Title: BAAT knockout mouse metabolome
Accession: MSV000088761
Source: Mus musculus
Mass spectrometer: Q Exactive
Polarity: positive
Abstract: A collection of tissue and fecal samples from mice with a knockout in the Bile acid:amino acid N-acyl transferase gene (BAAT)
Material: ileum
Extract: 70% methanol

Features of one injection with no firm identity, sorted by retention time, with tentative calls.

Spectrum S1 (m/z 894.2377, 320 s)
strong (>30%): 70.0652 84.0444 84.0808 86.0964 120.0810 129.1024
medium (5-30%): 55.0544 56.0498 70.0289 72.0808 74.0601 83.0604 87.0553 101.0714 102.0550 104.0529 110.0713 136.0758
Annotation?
Low-mass fragments fit 136.0758 C8H10NO+, 129.1024 C6H13N2O+, 120.0810 C8H10N+, 110.0713 C5H8N3+, 102.0550 C4H8NO2+, 101.0714 C4H9N2O+, 87.0553 C3H7N2O+, 86.0964 C5H12N+, 84.0808 C5H10N+, 84.0444 C4H6NO+, 83.0604 C4H7N2+, 74.0601 C3H8NO+, 72.0808 C4H10N+, 70.0652 C4H8N+, 70.0289 C3H4NO+, 56.0498 C3H6N+, 55.0544 C4H7+. Commonly read as 120.0810 (phenylalanine immonium), 86.0964 (leucine or isoleucine immonium), 84.0808 (lysine or pipecolate immonium), though other structures fit.

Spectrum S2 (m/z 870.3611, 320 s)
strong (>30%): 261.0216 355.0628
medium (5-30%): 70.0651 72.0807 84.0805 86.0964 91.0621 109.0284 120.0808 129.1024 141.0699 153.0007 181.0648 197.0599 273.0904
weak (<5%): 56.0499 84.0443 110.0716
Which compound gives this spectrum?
Low-mass fragments fit 141.0699 C11H9+, 129.1024 C6H13N2O+, 120.0808 C8H10N+, 109.0284 C6H5O2+, 86.0964 C5H12N+, 84.0805 C5H10N+, 72.0807 C4H10N+, 70.0651 C4H8N+.

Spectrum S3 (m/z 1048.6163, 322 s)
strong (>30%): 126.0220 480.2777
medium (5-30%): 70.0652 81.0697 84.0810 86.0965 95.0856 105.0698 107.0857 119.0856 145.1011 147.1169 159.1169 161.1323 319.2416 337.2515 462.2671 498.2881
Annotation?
[2M+NH4]+ of C26H45NO7S; probably Taurocholic acid, CC(CCC(=O)NCCS(=O)(=O)O)C1CCC2C3C(O)CC4CC(O)CCC4(C)C3CC(O)C12C or a near isomer. Class: Steroids and steroid derivatives. This ion alone may not settle the call.
Assigned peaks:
498.2881 C26H44NO6S+
480.2777 C26H42NO5S+
161.1323 C12H17+
159.1169 C12H15+
147.1169 C11H15+
145.1011 C11H13+
126.0220 C2H8NO3S+
119.0856 C9H11+
107.0857 C8H11+
105.0698 C8H9+
95.0856 C7H11+
86.0965 C5H12N+
84.0810 C5H10N+
81.0697 C6H9+
70.0652 C4H8N+

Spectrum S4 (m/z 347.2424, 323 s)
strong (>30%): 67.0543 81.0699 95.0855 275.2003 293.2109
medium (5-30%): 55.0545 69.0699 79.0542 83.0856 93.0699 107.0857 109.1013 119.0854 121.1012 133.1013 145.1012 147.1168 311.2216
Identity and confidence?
Ion C18H35O6+, likely [M+H]+ of C18H34O6; structure open. Class: Fatty Acyls.
Assigned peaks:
311.2216 C18H31O4+ loss of 2 H2O
293.2109 C18H29O3+ loss of 3 H2O
275.2003 C18H27O2+ loss of H8O4
147.1168 C11H15+
145.1012 C11H13+
133.1013 C10H13+
121.1012 C9H13+
119.0854 C9H11+
109.1013 C8H13+
107.0857 C8H11+
95.0855 C7H11+
93.0699 C7H9+
83.0856 C6H11+
81.0699 C6H9+
79.0542 C6H7+
69.0699 C5H9+
67.0543 C5H7+
55.0545 C4H7+
Candidates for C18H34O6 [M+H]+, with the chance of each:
Phloionic acid, O=C(O)CCCCCCCC(O)C(O)CCCCCCCC(=O)O (0.30)
other (0.70)

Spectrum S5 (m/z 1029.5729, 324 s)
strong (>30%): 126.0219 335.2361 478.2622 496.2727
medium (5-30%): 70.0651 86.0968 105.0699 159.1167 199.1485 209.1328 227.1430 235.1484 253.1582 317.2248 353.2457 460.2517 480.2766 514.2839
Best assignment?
Low-mass fragments fit 159.1167 C12H15+, 105.0699 C8H9+, 86.0968 C5H12N+, 70.0651 C4H8N+. Commonly read as 86.0968 (leucine or isoleucine immonium), 70.0651 (proline immonium), though other structures fit.

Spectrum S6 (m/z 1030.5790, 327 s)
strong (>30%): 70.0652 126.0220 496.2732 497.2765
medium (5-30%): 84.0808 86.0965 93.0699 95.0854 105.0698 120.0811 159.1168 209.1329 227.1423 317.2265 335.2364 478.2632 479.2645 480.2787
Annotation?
Low-mass fragments fit 159.1168 C12H15+, 120.0811 C8H10N+, 105.0698 C8H9+, 95.0854 C7H11+, 93.0699 C7H9+, 86.0965 C5H12N+, 84.0808 C5H10N+, 70.0652 C4H8N+. Commonly read as 86.0965 (leucine or isoleucine immonium), 84.0808 (lysine or pipecolate immonium), 70.0652 (proline immonium), though other structures fit.

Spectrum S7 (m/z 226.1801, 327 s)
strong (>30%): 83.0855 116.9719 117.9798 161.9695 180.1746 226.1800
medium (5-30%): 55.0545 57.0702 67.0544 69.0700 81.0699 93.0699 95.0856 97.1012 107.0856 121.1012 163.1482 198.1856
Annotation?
Ion formula probably C13H24NO2+.
Assigned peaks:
226.1800 C13H24NO2+ (precursor)
198.1856 C12H24NO+ loss of CO
180.1746 C12H22N+ loss of CH2O2
163.1482 C12H19+ loss of CH5NO2
121.1012 C9H13+
107.0856 C8H11+
97.1012 C7H13+
95.0856 C7H11+
93.0699 C7H9+
83.0855 C6H11+
81.0699 C6H9+
69.0700 C5H9+
67.0544 C5H7+
57.0702 C4H9+
55.0545 C4H7+
Candidates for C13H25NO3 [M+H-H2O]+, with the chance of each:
13-amino-13-oxotridecanoic acid, NC(=O)CCCCCCCCCCCC(=O)O (in silico) (0.11)
other (0.89)

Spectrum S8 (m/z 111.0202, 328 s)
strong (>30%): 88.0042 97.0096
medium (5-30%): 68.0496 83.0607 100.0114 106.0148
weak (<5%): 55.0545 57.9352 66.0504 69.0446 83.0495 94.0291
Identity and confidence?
No confident match or formula.

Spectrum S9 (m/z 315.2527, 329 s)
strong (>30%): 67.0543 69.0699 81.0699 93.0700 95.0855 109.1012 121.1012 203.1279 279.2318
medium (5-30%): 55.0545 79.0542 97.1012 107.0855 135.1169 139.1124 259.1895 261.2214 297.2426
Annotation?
A weak lead: FA 18:1;O2, C18H34O4, [M+H]+.
Assigned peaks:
297.2426 C18H33O3+ loss of H2O
279.2318 C18H31O2+ loss of 2 H2O
261.2214 C18H29O+ loss of 3 H2O
259.1895 C14H27O4+ loss of C4H8
203.1279 C10H19O4+
139.1124 C9H15O+
135.1169 C10H15+
121.1012 C9H13+
109.1012 C8H13+
107.0855 C8H11+
97.1012 C7H13+
95.0855 C7H11+
93.0700 C7H9+
81.0699 C6H9+
79.0542 C6H7+
69.0699 C5H9+
67.0543 C5H7+
55.0545 C4H7+

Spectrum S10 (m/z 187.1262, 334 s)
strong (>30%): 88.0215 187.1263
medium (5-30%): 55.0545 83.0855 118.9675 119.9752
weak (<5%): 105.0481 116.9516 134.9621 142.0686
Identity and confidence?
[M+H]+ of C9H18N2S, probably 3-cyclohexyl-1,1-dimethylthiourea, CN(C)C(=S)NC1CCCCC1. Class: Thioureas.
Assigned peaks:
187.1263 C9H19N2S+ (precursor)
88.0215 C3H6NS+ loss of C6H13N
83.0855 C6H11+
55.0545 C4H7+
Candidates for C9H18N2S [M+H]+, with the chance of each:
3-cyclohexyl-1,1-dimethylthiourea, CN(C)C(=S)NC1CCCCC1 (0.74)
other (0.26)

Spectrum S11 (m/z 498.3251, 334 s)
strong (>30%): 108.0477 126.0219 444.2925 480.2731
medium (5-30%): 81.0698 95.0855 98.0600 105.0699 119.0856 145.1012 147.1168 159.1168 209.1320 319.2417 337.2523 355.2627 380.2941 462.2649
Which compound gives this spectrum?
Ion C27H48NO5S+, likely [M+H]+ of C27H47NO5S; structure open.
Assigned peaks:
444.2925 C27H42NO2S+ loss of 3 H2O
380.2941 C26H38NO+
355.2627 C24H35O2+
337.2523 C24H33O+
319.2417 C24H31+
209.1320 C16H17+
159.1168 C12H15+
147.1168 C11H15+
145.1012 C11H13+
126.0219 C2H8NO3S+
119.0856 C9H11+
108.0477 C3H10NOS+
105.0699 C8H9+
98.0600 C5H8NO+
95.0855 C7H11+
81.0698 C6H9+
Candidates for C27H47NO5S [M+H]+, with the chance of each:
CC(CCC(=O)NCCS(C)=O)C1CCC2C3C(O)C(O)C4CC(O)CCC4(C)C3CCC12C (in silico) (0.17)
CC(CCC(=O)NCCS(C)=O)C1CCC2C3C(O)CC4CC(O)CCC4(C)C3CC(O)C12C (0.05)
other (0.78)

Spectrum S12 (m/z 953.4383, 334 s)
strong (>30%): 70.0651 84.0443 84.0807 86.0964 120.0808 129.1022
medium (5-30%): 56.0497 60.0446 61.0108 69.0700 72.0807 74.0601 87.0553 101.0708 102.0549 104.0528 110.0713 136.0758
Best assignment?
Low-mass fragments fit 136.0758 C8H10NO+, 129.1022 C6H13N2O+, 120.0808 C8H10N+, 110.0713 C5H8N3+, 102.0549 C4H8NO2+, 101.0708 C4H9N2O+, 87.0553 C3H7N2O+, 86.0964 C5H12N+, 84.0807 C5H10N+, 84.0443 C4H6NO+, 74.0601 C3H8NO+, 72.0807 C4H10N+, 70.0651 C4H8N+, 69.0700 C5H9+, 60.0446 C2H6NO+, 56.0497 C3H6N+. Commonly read as 120.0808 (phenylalanine immonium), 110.0713 (histidine immonium), 86.0964 (leucine or isoleucine immonium), though other structures fit.

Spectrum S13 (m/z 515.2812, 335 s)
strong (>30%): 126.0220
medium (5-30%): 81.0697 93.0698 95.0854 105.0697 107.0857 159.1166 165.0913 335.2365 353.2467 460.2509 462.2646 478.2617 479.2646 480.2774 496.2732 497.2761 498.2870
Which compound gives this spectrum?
Low-mass fragments fit 165.0913 C10H13O2+, 159.1166 C12H15+, 107.0857 C8H11+, 105.0697 C8H9+, 95.0854 C7H11+, 93.0698 C7H9+, 81.0697 C6H9+.

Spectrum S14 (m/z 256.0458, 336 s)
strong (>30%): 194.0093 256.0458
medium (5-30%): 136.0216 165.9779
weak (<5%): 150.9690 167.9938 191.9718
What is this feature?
[M+H]+ of C11H13NO2S2, probably 2-[2-(1,3-benzothiazol-2-ylsulfanyl)ethoxy]ethanol, OCCOCCSc1nc2ccccc2s1. Class: Benzothiazoles.
Assigned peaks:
256.0458 C11H14NO2S2+ (precursor)
194.0093 C9H8NS2+ loss of C2H6O2
167.9938 C7H6NS2+ loss of C4H8O2
165.9779 C7H4NS2+ loss of C4H10O2
136.0216 C7H6NS+
Candidates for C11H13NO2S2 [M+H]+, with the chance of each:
2-[2-(1,3-benzothiazol-2-ylsulfanyl)ethoxy]ethanol, OCCOCCSc1nc2ccccc2s1 (0.79)
other (0.21)

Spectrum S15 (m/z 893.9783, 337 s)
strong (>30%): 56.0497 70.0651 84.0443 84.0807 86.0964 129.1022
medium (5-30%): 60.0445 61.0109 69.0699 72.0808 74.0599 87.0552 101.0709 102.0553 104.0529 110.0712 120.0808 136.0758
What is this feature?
Low-mass fragments fit 136.0758 C8H10NO+, 129.1022 C6H13N2O+, 120.0808 C8H10N+, 110.0712 C5H8N3+, 102.0553 C4H8NO2+, 101.0709 C4H9N2O+, 87.0552 C3H7N2O+, 86.0964 C5H12N+, 84.0807 C5H10N+, 84.0443 C4H6NO+, 74.0599 C3H8NO+, 72.0808 C4H10N+, 70.0651 C4H8N+, 69.0699 C5H9+, 60.0445 C2H6NO+, 56.0497 C3H6N+. Commonly read as 120.0808 (phenylalanine immonium), 86.0964 (leucine or isoleucine immonium), 84.0807 (lysine or pipecolate immonium), though other structures fit.

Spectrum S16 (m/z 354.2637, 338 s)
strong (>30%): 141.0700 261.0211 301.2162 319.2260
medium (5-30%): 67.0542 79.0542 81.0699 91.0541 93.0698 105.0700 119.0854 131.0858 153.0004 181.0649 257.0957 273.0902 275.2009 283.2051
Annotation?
Ion formula probably C20H36NO4+.
Assigned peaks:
319.2260 C20H31O3+ loss of H2O + NH3
301.2162 C20H29O2+ loss of 2 H2O + NH3
283.2051 C20H27O+ loss of H9NO3
275.2009 C18H27O2+ loss of C2H9NO2
141.0700 C11H9+
131.0858 C10H11+
119.0854 C9H11+
105.0700 C8H9+
93.0698 C7H9+
91.0541 C7H7+
81.0699 C6H9+
79.0542 C6H7+
67.0542 C5H7+
Candidates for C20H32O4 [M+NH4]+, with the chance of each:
Prostaglandin F2-alpha 1,15-lactone, CCCCCC1C=CC2C(O)CC(O)C2CC=CCCCC(=O)O1 (0.15)
Prostaglandin F2-alpha 1,9-lactone, CCCCCC(O)C=CC1C(O)CC2OC(=O)CCCC=CCC21 (0.06)
Prostaglandin F2-alpha 1,11-lactone, CCCCCC(O)C=CC1C2CC(O)C1CC=CCCCC(=O)O2 (0.06)
other (0.73)

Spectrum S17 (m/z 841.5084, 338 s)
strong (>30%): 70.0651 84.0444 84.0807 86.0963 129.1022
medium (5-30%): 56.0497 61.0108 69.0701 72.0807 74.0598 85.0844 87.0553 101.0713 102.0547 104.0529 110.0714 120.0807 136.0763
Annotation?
Low-mass fragments fit 129.1022 C6H13N2O+, 120.0807 C8H10N+, 110.0714 C5H8N3+, 102.0547 C4H8NO2+, 101.0713 C4H9N2O+, 87.0553 C3H7N2O+, 86.0963 C5H12N+, 84.0807 C5H10N+, 84.0444 C4H6NO+, 74.0598 C3H8NO+, 72.0807 C4H10N+, 70.0651 C4H8N+, 69.0701 C5H9+, 56.0497 C3H6N+. Commonly read as 120.0807 (phenylalanine immonium), 86.0963 (leucine or isoleucine immonium), 84.0807 (lysine or pipecolate immonium), though other structures fit.

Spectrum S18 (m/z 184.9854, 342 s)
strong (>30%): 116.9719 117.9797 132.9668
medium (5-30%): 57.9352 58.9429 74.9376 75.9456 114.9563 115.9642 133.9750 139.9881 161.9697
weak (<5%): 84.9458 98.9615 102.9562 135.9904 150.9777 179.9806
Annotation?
Reads as inorganic or metal-containing ion.

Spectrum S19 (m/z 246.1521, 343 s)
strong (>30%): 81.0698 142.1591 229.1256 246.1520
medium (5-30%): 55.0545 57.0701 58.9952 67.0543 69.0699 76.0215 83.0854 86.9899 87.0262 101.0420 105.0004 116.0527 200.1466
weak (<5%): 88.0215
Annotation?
[M+H]+ of C12H23NO2S, probably 2-octyl-1,3-thiazolidine-4-carboxylic acid, CCCCCCCCC1NC(C(=O)O)CS1. Class: Carboxylic acids and derivatives.
Assigned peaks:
246.1520 C12H24NO2S+ (precursor)
229.1256 C12H21O2S+ loss of NH3
200.1466 C11H22NS+ loss of CH2O2
142.1591 C9H20N+
116.0527 C5H10NS+
105.0004 C3H5O2S+
101.0420 C5H9S+
88.0215 C3H6NS+
87.0262 C4H7S+
86.9899 C3H3OS+
83.0854 C6H11+
81.0698 C6H9+
76.0215 C2H6NS+
69.0699 C5H9+
67.0543 C5H7+
58.9952 C2H3S+
57.0701 C4H9+
55.0545 C4H7+
Candidates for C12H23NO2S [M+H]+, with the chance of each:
2-octyl-1,3-thiazolidine-4-carboxylic acid, CCCCCCCCC1NC(C(=O)O)CS1 (0.70)
other (0.30)

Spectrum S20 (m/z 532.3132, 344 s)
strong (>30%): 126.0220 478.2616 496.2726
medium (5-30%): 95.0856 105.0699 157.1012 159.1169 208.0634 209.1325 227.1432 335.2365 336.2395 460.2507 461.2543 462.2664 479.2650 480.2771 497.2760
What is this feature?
Ion C26H47N2O7S+, likely [M+NH4]+ of C26H43NO7S; structure open. Class: Steroids and steroid derivatives. What was isolated is the M+1 isotope of that ion.

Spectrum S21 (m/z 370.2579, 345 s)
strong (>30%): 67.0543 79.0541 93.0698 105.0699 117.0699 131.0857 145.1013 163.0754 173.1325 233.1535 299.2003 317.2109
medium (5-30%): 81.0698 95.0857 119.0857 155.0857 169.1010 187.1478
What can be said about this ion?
The ion is C20H36NO5+. Class: Fatty Acyls.
Assigned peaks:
317.2109 C20H29O3+ loss of 2 H2O + NH3
299.2003 C20H27O2+ loss of H9NO3
187.1478 C14H19+
173.1325 C13H17+
169.1010 C13H13+
163.0754 C10H11O2+
155.0857 C12H11+
145.1013 C11H13+
131.0857 C10H11+
119.0857 C9H11+
117.0699 C9H9+
105.0699 C8H9+
95.0857 C7H11+
93.0698 C7H9+
81.0698 C6H9+
79.0541 C6H7+
67.0543 C5H7+

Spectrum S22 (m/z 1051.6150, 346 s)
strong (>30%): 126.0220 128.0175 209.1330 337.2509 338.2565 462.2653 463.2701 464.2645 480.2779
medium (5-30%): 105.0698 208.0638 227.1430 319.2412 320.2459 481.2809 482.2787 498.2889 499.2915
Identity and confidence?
Low-mass fragments fit 105.0698 C8H9+.

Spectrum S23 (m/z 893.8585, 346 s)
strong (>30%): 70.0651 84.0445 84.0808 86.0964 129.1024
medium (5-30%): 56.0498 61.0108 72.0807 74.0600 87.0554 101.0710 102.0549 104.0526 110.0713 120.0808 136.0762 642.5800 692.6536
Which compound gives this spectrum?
Low-mass fragments fit 136.0762 C8H10NO+, 129.1024 C6H13N2O+, 120.0808 C8H10N+, 110.0713 C5H8N3+, 102.0549 C4H8NO2+, 101.0710 C4H9N2O+, 87.0554 C3H7N2O+, 86.0964 C5H12N+, 84.0808 C5H10N+, 84.0445 C4H6NO+, 74.0600 C3H8NO+, 72.0807 C4H10N+, 70.0651 C4H8N+, 56.0498 C3H6N+. Commonly read as 120.0808 (phenylalanine immonium), 86.0964 (leucine or isoleucine immonium), 84.0808 (lysine or pipecolate immonium), though other structures fit.

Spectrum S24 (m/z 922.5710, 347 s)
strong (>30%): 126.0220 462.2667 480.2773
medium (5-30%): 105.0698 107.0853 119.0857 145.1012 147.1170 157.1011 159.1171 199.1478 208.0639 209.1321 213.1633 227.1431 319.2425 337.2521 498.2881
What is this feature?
Low-mass fragments fit 159.1171 C12H15+, 157.1011 C12H13+, 147.1170 C11H15+, 145.1012 C11H13+, 119.0857 C9H11+, 107.0853 C8H11+, 105.0698 C8H9+.

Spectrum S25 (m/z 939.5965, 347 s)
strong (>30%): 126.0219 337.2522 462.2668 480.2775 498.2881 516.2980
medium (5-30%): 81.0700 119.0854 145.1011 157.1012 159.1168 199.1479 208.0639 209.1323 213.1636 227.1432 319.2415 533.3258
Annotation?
Low-mass fragments fit 159.1168 C12H15+, 157.1012 C12H13+, 145.1011 C11H13+, 119.0854 C9H11+, 81.0700 C6H9+.
